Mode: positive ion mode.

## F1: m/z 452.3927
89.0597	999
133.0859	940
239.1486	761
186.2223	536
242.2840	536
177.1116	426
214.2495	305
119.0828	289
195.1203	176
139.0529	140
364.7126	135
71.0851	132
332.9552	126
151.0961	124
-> Best ion formula, uncertain: C24H54NO6+. Observed at 934 s.
Assigned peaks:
71.0851 C5H11+
151.0961 C6H15O4+
186.2223 C12H28N+
195.1203 C8H19O5+
214.2495 C14H32N+
239.1486 C10H23O6+
242.2840 C16H36N+

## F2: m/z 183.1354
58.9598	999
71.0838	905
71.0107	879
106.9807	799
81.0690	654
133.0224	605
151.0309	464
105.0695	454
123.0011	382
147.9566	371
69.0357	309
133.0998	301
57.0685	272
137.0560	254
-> Formula: undetermined. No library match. Observed at 903 s.

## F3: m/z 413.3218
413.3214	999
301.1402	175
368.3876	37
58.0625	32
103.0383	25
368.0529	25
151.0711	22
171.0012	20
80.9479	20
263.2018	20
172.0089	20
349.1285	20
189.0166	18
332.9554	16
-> Best ion formula, uncertain: C22H46NaO5+. This ion alone may not settle the call. Observed at 917 s.

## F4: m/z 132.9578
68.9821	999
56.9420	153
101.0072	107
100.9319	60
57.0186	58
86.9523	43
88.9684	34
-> Reads as inorganic or metal-containing ion. Observed at 919 s.

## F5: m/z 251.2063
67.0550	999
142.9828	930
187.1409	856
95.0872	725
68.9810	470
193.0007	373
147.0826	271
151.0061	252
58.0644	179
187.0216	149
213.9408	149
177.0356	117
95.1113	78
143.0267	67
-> Formula: undetermined. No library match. Observed at 921 s.

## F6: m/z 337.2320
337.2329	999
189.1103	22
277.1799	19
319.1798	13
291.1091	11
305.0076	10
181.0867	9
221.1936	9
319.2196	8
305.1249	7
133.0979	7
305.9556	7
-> Best ion formula, uncertain: C18H34NaO4+. This ion alone may not settle the call. Observed at 906 s.

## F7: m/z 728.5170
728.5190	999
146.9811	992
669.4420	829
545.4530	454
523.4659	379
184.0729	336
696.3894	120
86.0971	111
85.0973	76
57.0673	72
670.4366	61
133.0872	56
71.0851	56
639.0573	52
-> Likely formula C38H76NO8P ([M+Na]+, ion C38H76NNaO8P+). Class: Glycerophospholipids. Observed at 928 s.
Assigned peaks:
71.0851 C5H11+
86.0971 C5H12N+
146.9811 C2H5NaO4P+
669.4420 C35H67NaO8P+
670.4366 C34H66NNaO8P+
728.5190 precursor

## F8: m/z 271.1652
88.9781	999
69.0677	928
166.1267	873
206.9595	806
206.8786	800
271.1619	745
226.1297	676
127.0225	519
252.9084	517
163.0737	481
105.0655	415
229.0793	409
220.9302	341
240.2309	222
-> Best ion formula, uncertain: C16H24NaO2+. This ion alone may not settle the call. Some main peaks are unassigned, so the spectrum may be mixed. Observed at 926 s.

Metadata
Organism or sample type: Mus musculus
MS platform: 6545 Q-TOF LC/MS
Preparation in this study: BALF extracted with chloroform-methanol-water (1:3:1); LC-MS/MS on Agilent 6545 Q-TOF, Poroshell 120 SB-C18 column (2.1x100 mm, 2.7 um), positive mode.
Treatment: LPS ARDS plus IL10 engineered EVs
Health: ARDS model
Material: bronchoalveolar lavage fluid
Extract: chloroform-methanol-water (1:3:1)
Latitude and longitude as deposited: 40.00 N, 83.02 W
Project: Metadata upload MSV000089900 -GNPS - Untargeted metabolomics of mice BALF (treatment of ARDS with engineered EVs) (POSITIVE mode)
